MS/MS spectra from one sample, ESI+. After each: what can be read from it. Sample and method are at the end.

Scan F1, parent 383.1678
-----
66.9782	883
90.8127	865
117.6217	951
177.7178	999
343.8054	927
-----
Tentative composition C17H28NaO8+. Another ion of the same compound would help confirm this. The spectrum may be mixed. It comes off at 7.9 min. Collision energy 30.

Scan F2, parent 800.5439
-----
175.8221	67
184.0737	999 [C5H15NO4P+]
302.1239	76 [C13H20NO7+]
337.3383	77
611.4913	104 [C39H65NO4+•]
617.4520	159 [C34H66O7P+ (loss of C9H13NO3)]
-----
Tentative composition C43H79NO10P+. The spectrum may be mixed. It comes off at 8.0 min. Collision energy 30.

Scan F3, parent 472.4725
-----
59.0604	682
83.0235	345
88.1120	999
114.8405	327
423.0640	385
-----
Tentative composition C29H62NO3+. Another ion of the same compound would help confirm this. Some main peaks are unassigned, so the spectrum may be mixed. The spectrum may be mixed. It comes off at 8.0 min. Collision energy 30.

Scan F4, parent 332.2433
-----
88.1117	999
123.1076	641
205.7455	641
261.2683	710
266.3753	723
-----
Tentative composition C17H34NO5+. A better scan would help confirm this. Some main peaks are unassigned, so the spectrum may be mixed. The spectrum may be mixed. It comes off at 8.1 min. Collision energy 30.

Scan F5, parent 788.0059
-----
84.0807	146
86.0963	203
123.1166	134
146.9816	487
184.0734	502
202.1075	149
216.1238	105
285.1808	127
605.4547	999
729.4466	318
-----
Fragments with one fitting formula: 123.1166 C9H15+, 86.0963 C5H12N+, 84.0807 C5H10N+. No formula scored well. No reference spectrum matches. The spectrum may be mixed. It comes off at 8.1 min. Collision energy 30.

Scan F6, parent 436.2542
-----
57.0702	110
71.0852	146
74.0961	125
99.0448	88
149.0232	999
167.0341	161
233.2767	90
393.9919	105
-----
Fragments with one fitting formula: 74.0961 C4H12N+, 71.0852 C5H11+, 57.0702 C4H9+. No formula scored well. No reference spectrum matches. The spectrum may be mixed. It comes off at 8.2 min. Collision energy 30.

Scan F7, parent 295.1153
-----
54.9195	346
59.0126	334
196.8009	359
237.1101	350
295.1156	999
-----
Ion formula C13H20NaO6+; adduct and structure open. Another ion of the same compound would help confirm this. The spectrum may be mixed. It comes off at 8.2 min. Collision energy 30.

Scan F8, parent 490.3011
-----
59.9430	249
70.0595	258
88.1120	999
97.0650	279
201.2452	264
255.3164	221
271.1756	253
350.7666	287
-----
Fragments with one fitting formula: 97.0650 C6H9O+, 88.1120 C5H14N+. Formula candidates: C24H44NO9+ (34% of fragment height). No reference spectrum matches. The spectrum may be mixed. It comes off at 8.2 min. Collision energy 30.

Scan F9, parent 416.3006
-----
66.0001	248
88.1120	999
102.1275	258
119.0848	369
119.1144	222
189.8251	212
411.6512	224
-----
Fragments with one fitting formula: 102.1275 C6H16N+, 88.1120 C5H14N+. No formula scored well. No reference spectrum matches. The spectrum may be mixed. It comes off at 8.2 min. Collision energy 30.

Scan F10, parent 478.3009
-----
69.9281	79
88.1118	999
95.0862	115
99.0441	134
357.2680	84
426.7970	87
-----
Formula candidates: C23H44NO9+ (53% of fragment height). If C23H44NO9+: fragments: 99.0441 C5H7O2+, 95.0862 C7H11+. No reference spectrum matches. The spectrum may be mixed. It comes off at 8.3 min. Collision energy 30.

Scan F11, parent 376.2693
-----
59.0604	420
88.1120	999 [C5H14N+]
97.0649	377 [C6H9O+]
113.0597	409 [C6H9O2+]
139.1134	337
182.9561	234
-----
Tentative composition C19H38NO6+. A better scan would help confirm this. The spectrum may be mixed. It comes off at 8.3 min. Collision energy 30.

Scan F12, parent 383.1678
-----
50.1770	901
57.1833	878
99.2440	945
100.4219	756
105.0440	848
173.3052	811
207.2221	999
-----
Tentative composition C17H28NaO8+. Another ion of the same compound would help confirm this. Some main peaks are unassigned, so the spectrum may be mixed. The spectrum may be mixed. It comes off at 8.3 min. Collision energy 30.

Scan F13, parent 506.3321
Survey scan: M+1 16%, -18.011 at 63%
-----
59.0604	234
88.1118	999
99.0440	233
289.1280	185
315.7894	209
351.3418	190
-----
Fragments with one fitting formula: 99.0440 C5H7O2+, 88.1118 C5H14N+, 59.0604 C2H7N2+. No formula scored well. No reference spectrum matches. It comes off at 8.3 min. Collision energy 30.

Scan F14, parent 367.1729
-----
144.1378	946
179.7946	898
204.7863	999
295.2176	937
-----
Tentative composition C17H28NaO7+. Another ion of the same compound would help confirm this. Some main peaks are unassigned, so the spectrum may be mixed. The spectrum may be mixed. It comes off at 8.3 min. Collision energy 30.

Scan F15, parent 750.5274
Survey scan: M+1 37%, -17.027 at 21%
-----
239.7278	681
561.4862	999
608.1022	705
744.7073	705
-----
Tentative composition C39H77NO10P+. It comes off at 8.3 min. Collision energy 30.

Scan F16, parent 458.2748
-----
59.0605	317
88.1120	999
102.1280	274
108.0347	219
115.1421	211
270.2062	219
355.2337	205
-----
Fragments with one fitting formula: 102.1280 C6H16N+, 88.1120 C5H14N+, 59.0605 C2H7N2+. No formula scored well. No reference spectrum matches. The spectrum may be mixed. It comes off at 8.3 min. Collision energy 30.

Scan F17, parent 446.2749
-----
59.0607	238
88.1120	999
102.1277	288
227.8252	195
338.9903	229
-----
Fragments with one fitting formula: 102.1277 C6H16N+, 88.1120 C5H14N+, 59.0607 C2H7N2+. No formula scored well. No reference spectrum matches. The spectrum may be mixed. It comes off at 8.3 min. Collision energy 30.

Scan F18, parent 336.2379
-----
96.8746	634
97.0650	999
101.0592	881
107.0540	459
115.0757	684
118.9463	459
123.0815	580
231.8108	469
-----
Ion formula C16H34NO6+; adduct and structure open. A better scan would help confirm this. The spectrum may be mixed. It comes off at 8.3 min. Collision energy 30.

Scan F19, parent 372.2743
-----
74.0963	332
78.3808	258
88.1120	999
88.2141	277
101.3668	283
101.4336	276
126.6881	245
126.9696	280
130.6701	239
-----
Tentative composition C20H38NO5+. Some main peaks are unassigned, so the spectrum may be mixed. The spectrum may be mixed. It comes off at 8.3 min. Collision energy 30.

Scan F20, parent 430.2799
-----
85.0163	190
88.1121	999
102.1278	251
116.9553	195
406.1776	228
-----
Formula candidates: C22H40NO7+ (53% of fragment height). If C22H40NO7+: main product ions: 102.1278 C6H16N+, 88.1121 C5H14N+. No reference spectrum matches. The spectrum may be mixed. It comes off at 8.4 min. Collision energy 30.

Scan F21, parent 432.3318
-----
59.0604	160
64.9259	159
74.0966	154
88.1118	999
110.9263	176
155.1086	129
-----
Formula candidates: C23H46NO6+ (47% of fragment height). If C23H46NO6+: peaks explained: 88.1118 C5H14N+, 74.0966 C4H12N+. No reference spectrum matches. The spectrum may be mixed. It comes off at 8.4 min. Collision energy 30.

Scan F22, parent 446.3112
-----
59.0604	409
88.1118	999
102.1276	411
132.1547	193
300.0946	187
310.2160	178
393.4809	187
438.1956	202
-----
Fragments with one fitting formula: 102.1276 C6H16N+, 88.1118 C5H14N+, 59.0604 C2H7N2+. No formula scored well. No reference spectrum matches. The spectrum may be mixed. It comes off at 8.4 min. Collision energy 30.

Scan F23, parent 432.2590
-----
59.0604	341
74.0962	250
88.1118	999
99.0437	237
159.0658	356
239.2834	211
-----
Fragments with one fitting formula: 99.0437 C5H7O2+, 88.1118 C5H14N+, 74.0962 C4H12N+, 59.0604 C2H7N2+. No formula scored well. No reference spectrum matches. The spectrum may be mixed. It comes off at 8.4 min. Collision energy 30.

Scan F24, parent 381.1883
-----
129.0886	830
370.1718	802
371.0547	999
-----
Tentative composition C18H30NaO7+. Another ion of the same compound would help confirm this. Some main peaks are unassigned, so the spectrum may be mixed. The spectrum may be mixed. It comes off at 8.4 min. Collision energy 30.

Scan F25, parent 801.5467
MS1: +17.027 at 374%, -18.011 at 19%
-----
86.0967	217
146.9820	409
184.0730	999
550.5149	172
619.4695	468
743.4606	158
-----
Tentative composition C43H79NO10P+. The selected precursor is its M+1 isotope peak. It comes off at 8.4 min. Collision energy 30.

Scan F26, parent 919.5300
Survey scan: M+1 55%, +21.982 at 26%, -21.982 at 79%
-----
151.8697	45
219.0485	47
265.0057	77
283.0187	999 [C6H13NaO9P+]
637.5192	106 [C42H69O4+]
659.4996	226
737.7330	51
904.4368	48
919.5388	72 [precursor]
-----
Tentatively the lipid PI 39:6 (C48H81O13P, [M+Na]+). It comes off at 8.6 min. Collision energy 30.

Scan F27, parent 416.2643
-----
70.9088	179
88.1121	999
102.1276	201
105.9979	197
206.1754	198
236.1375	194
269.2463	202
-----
Fragments with one fitting formula: 102.1276 C6H16N+, 88.1121 C5H14N+. No formula scored well. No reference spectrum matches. The spectrum may be mixed. It comes off at 8.7 min. Collision energy 30.

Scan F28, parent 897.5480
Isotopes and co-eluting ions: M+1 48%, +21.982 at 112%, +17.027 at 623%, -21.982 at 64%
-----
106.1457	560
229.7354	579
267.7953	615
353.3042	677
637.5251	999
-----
Tentative composition C48H82O13P+. Another ion of the same compound would help confirm this. Some main peaks are unassigned, so the spectrum may be mixed. It comes off at 8.7 min. Collision energy 30.

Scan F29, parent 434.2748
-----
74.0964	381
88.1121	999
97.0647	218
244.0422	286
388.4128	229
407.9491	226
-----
Fragments with one fitting formula: 97.0647 C6H9O+, 88.1121 C5H14N+, 74.0964 C4H12N+. Formula candidates: C21H40NO8+ (58% of fragment height). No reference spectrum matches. The spectrum may be mixed. It comes off at 8.7 min. Collision energy 30.

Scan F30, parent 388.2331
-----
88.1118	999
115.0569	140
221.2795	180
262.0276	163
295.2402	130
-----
Fragments with one fitting formula: 88.1118 C5H14N+. No formula scored well. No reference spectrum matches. The spectrum may be mixed. It comes off at 8.7 min. Collision energy 30.

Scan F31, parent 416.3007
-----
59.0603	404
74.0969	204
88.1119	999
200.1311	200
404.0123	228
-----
Fragments with one fitting formula: 88.1119 C5H14N+, 59.0603 C2H7N2+. No formula scored well. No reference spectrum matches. The spectrum may be mixed. It comes off at 8.8 min. Collision energy 30.

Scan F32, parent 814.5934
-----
86.0964	225 [C5H12N+]
146.9818	562
184.0733	237 [C5H15NO4P+]
325.2747	77
487.2205	51
609.4873	97
631.4699	999 [C35H68O7P+ (loss of C10H17NO2)]
632.4734	143
755.4634	315
756.4713	30
-----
Tentative composition C45H85NO9P+. The spectrum may be mixed. It comes off at 8.9 min. Collision energy 30.

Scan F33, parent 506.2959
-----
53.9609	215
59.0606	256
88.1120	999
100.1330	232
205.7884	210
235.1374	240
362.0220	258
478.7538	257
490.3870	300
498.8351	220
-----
Fragments with one fitting formula: 88.1120 C5H14N+, 59.0606 C2H7N2+. No formula scored well. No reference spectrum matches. The spectrum may be mixed. It comes off at 9.0 min. Collision energy 30.

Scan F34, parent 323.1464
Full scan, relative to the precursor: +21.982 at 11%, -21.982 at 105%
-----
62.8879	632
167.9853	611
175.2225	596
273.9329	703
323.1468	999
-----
Tentative composition C15H24NaO6+. Another ion of the same compound would help confirm this. Some main peaks are unassigned, so the spectrum may be mixed. It comes off at 9.0 min. Collision energy 30.

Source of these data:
Source: Caenorhabditis elegans
Acquired on: Thermo Orbitrap ID-X Tribrid
Genotype: osm-8(dr170) mutant
Time: day 1 adult
Medium: NGM plates with OP50, 51 mM NaCl
Material: whole worms (day 1 adults)
Method: positive mode lipidomics, C18
Run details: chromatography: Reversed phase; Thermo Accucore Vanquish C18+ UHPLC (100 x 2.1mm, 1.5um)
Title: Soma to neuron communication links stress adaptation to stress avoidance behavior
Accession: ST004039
